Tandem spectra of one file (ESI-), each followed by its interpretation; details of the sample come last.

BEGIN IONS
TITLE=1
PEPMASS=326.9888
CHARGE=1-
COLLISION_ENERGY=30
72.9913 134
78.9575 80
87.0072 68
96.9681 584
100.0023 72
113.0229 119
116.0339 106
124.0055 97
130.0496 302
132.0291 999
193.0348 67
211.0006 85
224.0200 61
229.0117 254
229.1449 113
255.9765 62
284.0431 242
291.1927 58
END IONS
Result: Ion formula C5H13O12P2-; adduct and structure open. A better scan would help confirm this. Retention time: 1.3 min.

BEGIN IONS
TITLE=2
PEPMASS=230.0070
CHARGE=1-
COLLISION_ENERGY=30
78.9575 65 O3P-
88.0389 85 C3H6NO2-
96.9682 36
115.0021 34
132.0290 999 C4H6NO4-
193.0347 34
END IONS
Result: Likely formula C4H10NO8P ([M-H]-, ion C4H9NO8P-). Class: Carboxylic acids and derivatives. Retention time: 1.3 min.
Chance of each structure for C4H10NO8P [M-H]-: 2-amino-3,4-dihydroxy-4-phosphonooxybutanoic acid, NC(C(=O)O)C(O)C(O)OP(=O)(O)O, p=0.28 | NC(CC(O)(O)OP(=O)(O)O)C(=O)O (in silico), p=0.08 | other, p=0.64

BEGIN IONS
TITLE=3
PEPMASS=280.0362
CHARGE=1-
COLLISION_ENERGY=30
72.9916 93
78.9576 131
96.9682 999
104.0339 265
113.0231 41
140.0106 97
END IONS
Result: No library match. No formula scored well. Low-mass fragments fit 72.9916 C2HO3-. Retention time: 1.3 min.

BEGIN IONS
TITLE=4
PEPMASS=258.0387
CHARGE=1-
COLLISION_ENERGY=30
78.9575 349 O3P-
96.9682 224 H2O4P-
160.0608 43 C6H10NO4-
171.0055 999 C3H8O6P-
178.0504 41
258.0390 38 precursor
END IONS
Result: [M-H]- of C6H14NO8P; best candidate, uncertain: glycero-3-phosphoserine, NC(COP(=O)(O)OCC(O)CO)C(=O)O. Class: Glycerophospholipids. Retention time: 1.3 min.
Chance of each structure for C6H14NO8P [M-H]-: glycero-3-phosphoserine, NC(COP(=O)(O)OCC(O)CO)C(=O)O, p=0.63 | NC(COP(=O)(O)OC(CO)CO)C(=O)O, p=0.05 | other, p=0.32

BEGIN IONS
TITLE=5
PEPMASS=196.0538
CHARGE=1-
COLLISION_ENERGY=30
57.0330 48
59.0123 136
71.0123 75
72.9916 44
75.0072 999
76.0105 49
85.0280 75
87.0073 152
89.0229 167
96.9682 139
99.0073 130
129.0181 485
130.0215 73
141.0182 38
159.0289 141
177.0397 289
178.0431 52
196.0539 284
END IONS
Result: Likely Gluconic acid, O=C(O)C(O)C(O)C(O)C(O)CO or a close isomer (C6H12O7, [M-H]-). Class: Organooxygen compounds. The selected precursor is its M+1 isotope peak. Retention time: 1.3 min.

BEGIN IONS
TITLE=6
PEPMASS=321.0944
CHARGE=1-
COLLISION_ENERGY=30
59.0124 91 C2H3O2-
72.9916 374 C2HO3-
75.0072 32
78.9575 119
82.0282 35
96.9682 118
101.0229 63 C4H5O3-
103.0023 59 C3H3O4-
113.0230 140 C5H5O3-
127.0500 56 C5H7N2O2-
128.0341 34
131.0338 50 C5H7O4-
145.0608 999 C5H9N2O3-
146.0455 32
160.0606 95 C6H10NO4-
187.0719 52 C7H11N2O4-
217.0829 36
229.0826 47 C9H13N2O5-
END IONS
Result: Tentative composition C11H17N2O9-. This ion alone may not settle the call. Retention time: 1.3 min.

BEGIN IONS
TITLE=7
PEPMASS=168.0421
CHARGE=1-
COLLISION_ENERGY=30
78.9575 999 O3P-
168.0422 100 precursor
END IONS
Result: Likely formula C4H12NO4P ([M-H]-, ion C4H11NO4P-). A better scan would help confirm this. Retention time: 1.3 min.
Chance of each structure for C4H12NO4P [M-H]-: Demanyl phosphate, CN(C)CCOP(=O)(O)O, p=0.13 | 3-aminobutan-2-yl dihydrogen phosphate, CC(N)C(C)OP(=O)(O)O, p=0.04 | other, p=0.83

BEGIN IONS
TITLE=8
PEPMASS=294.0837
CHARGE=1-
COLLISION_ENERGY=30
59.0123 73 C2H3O2-
70.0283 31
72.0076 37
72.9916 253 C2HO3-
88.0388 41 C3H6NO2-
101.0229 38
102.0005 94
103.0023 37
113.0231 99 C5H5O3-
114.0184 232 C4H4NO3-
118.0496 592 C4H8NO3-
131.0336 34
132.0290 999 C4H6NO4-
148.0063 106
160.0608 36
179.9790 33
204.0509 98 C7H10NO6-
END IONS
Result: Likely formula C9H15NO7 ([M+HCOO]-, ion C10H16NO9-). This ion alone may not settle the call. Retention time: 1.3 min.

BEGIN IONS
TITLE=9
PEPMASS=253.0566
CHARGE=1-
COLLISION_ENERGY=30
59.0123 187 C2H3O2-
71.0123 211 C3H3O2-
72.9916 510 C2HO3-
73.0280 121 C3H5O2-
89.0229 330 C3H5O3-
97.0281 163 C5H5O2-
101.0230 764 C4H5O3-
103.0023 167 C3H3O4-
113.0231 186 C5H5O3-
124.0061 999
125.0231 142 C6H5O3-
133.0130 327 C4H5O5-
143.0338 338 C6H7O4-
163.0239 790 C5H7O6-
191.0490 117
193.0348 86 C6H9O7-
235.0393 239
253.0531 295 precursor
END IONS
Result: Ion formula C8H13O9-; adduct and structure open. Class: Organooxygen compounds. This ion alone may not settle the call. Retention time: 1.3 min.

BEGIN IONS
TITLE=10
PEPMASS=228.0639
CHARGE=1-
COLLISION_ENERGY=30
59.0122 143 C2H3O2-
71.0120 83 C3H3O2-
72.9916 272 C2HO3-
78.9576 564 O3P-
85.0278 71 C4H5O2-
89.0229 165 C3H5O3-
95.9745 76
101.0231 116 C4H5O3-
103.0024 220
113.0233 391 C5H5O3-
113.0707 74
114.0548 86 C5H8NO2-
131.0340 152
148.0428 94
168.0423 646 C4H11NO4P-
175.0239 75
185.0926 73
193.0350 999
END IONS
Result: Likely formula C4H12NO4P ([M+CH3COO]-, ion C6H15NO6P-). This ion alone may not settle the call. Retention time: 1.3 min.

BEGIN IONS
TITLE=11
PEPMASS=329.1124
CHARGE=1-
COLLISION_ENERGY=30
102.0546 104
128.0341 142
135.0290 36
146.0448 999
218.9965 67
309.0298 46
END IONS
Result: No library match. Tentative formulas, best first: C17H17N2O5- (score 0.67, explains 76%). If right, neutral C17H18N2O5, [M-H]-. Under C17H17N2O5-: main product ions: 146.0448 C5H8NO4-, 128.0341 C5H6NO3-, 102.0546 C4H8NO2-. Retention time: 1.4 min.

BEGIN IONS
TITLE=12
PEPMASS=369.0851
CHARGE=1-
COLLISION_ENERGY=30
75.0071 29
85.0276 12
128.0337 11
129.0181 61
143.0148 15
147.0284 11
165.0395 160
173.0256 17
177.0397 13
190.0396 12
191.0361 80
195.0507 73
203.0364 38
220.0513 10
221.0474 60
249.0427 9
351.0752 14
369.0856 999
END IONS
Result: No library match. Tentative formulas, best first: C14H17N4O6S- (score 0.21, explains 100%). Low-mass fragments fit 75.0071 C2H3O3-. Retention time: 1.4 min.

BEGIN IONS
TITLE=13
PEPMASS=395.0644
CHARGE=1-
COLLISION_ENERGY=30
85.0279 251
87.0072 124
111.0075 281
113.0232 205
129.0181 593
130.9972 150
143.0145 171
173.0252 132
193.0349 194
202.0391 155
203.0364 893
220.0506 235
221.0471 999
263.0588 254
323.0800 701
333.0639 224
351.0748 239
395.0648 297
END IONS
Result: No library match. Tentative formulas, best first: C15H15N4O7S- (score 0.10, explains 100%). Losses from the precursor: CO2 to 351.0748. Low-mass fragments fit 87.0072 C3H3O3-. Retention time: 1.4 min.

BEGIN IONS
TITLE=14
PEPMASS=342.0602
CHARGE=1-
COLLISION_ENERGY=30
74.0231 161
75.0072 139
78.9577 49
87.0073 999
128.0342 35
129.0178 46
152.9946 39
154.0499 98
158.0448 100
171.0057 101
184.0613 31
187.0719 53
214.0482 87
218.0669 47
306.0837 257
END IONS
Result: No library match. No formula scored well. Losses from the precursor: HCl to 306.0837. Low-mass fragments fit 87.0073 C3H3O3-, 75.0072 C2H3O3-, 74.0231 C2H4NO2-. Retention time: 1.4 min.

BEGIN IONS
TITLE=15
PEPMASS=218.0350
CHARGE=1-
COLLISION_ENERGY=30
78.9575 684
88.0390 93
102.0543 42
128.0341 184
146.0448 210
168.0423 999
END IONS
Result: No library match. Tentative formulas, best first: C5H14ClNO4P- (score 0.23, explains 64%). Retention time: 1.4 min.

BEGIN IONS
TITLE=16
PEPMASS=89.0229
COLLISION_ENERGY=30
71.0123 29 C3H3O2-
87.0073 20
89.0230 999 precursor
END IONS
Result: Tentative composition C3H5O3-. May be an in-source fragment. Retention time: 1.4 min.

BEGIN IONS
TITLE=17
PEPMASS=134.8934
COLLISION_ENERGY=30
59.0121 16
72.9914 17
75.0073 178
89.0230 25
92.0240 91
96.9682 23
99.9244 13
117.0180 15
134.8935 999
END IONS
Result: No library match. No formula scored well. Retention time: 1.4 min.

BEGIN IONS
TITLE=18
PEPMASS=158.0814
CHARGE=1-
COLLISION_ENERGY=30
74.0233 44 C2H4NO2-
89.0230 999 C3H5O3-
90.0264 150
158.0812 130 precursor
END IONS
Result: Likely formula C7H13NO3 ([M-H]-, ion C7H12NO3-). Retention time: 1.4 min.

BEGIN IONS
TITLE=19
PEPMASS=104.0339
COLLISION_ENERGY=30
59.0123 31
72.0076 858 C2H2NO2-
74.0232 999 C2H4NO2-
104.0339 636 precursor
END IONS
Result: Likely formula C3H7NO3 ([M-H]-, ion C3H6NO3-). A better scan would help confirm this. Retention time: 1.4 min.
Chance of each structure for C3H7NO3 [M-H]-: SERINE, NC(CO)C(=O)O, p=0.27 | 2,3-dihydroxypropanamide, NC(=O)C(O)CO, p=0.11 | other, p=0.62

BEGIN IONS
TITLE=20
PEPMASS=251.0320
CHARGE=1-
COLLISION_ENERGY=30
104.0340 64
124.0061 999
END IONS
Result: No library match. Tentative formulas, best first: C7H11N2O6S- (score 0.39, explains 100%). Low-mass fragments fit 104.0340 C3H6NO3-. Retention time: 1.4 min.

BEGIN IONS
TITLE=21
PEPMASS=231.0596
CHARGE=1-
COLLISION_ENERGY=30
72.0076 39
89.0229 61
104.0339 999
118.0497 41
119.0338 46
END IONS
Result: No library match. Tentative formulas, best first: C8H11N2O6- (score 0.56, explains 90%). If right, neutral C8H12N2O6, [M-H]-. Under C8H11N2O6-: main product ions: 119.0338 C4H7O4-, 118.0497 C4H8NO3-, 104.0339 C3H6NO3-, 89.0229 C3H5O3-. Retention time: 1.4 min.

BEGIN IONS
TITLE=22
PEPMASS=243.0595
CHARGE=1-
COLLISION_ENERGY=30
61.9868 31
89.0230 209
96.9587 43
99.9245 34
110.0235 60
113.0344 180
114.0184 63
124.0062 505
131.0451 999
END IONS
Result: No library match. No formula scored well. Low-mass fragments fit 114.0184 C4H4NO3-, 89.0230 C3H5O3-. Retention time: 1.4 min.

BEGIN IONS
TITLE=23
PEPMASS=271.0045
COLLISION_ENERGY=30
124.0061 999 C2H6NO3S-
END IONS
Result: Tentative composition C4H12N2NaO6S2-. This ion alone may not settle the call. Retention time: 1.4 min.

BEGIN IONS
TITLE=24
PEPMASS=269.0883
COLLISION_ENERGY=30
89.0229 999 C3H5O3-
END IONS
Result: Ion formula C9H17O9-; adduct and structure open. A better scan would help confirm this. Retention time: 1.4 min.
Chance of each structure: [(2S,3S,4R)-2,3,4,5-tetrahydroxypentyl] 2-hydroxypropanoate, CC(O)C(=O)OCC(O)C(O)C(O)CO as [M+HCOO]-, p=0.14 | CC(O)C(=O)OC(O)C(O)C(O)C(O)C(O)CO as [M-H]-, p=0.08 | other, p=0.78

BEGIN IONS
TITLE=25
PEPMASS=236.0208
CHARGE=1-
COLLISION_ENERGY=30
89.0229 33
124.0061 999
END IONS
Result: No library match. Tentative formulas, best first: C7H10NO6S- (score 0.70, explains 100%). If right, neutral C7H11NO6S, [M-H]-. Retention time: 1.4 min.

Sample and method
Source: Mus musculus
Mass spectrometer: Thermo Q Exactive Orbitrap
Run details: material: kidney; method: negative mode; treatment: unilateral ischemia-reperfusion (UIR); time: day 21 after surgery; strain: C57BL/6; chromatography: Reversed phase; ACQUITY UPLC® HSS T3 column
Study: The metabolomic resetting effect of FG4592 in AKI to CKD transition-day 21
